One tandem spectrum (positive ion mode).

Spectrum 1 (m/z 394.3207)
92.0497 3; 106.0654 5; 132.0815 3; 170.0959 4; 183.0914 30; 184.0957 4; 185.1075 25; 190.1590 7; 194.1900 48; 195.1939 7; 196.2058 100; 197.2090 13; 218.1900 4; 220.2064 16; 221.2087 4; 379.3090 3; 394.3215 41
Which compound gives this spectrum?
Candidate ion formulas, none certain: C26H40N3+ (score 0.62, explains 82%). Assuming C26H40N3+: fragment formulas: 196.2058 C13H26N+, 194.1900 C13H24N+, 183.0914 C12H11N2+. Retention time: 8.4 min.

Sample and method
Organism or sample type: Xestospongia (sponge)
Preparation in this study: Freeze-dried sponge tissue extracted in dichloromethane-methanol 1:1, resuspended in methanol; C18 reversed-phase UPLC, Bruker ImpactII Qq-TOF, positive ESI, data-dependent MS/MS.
Material: frozen sponge tissue
Method: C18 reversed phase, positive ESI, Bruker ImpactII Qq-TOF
Setting: Solomon Islands
Extract: dichloromethane-methanol (1:1)
Dataset: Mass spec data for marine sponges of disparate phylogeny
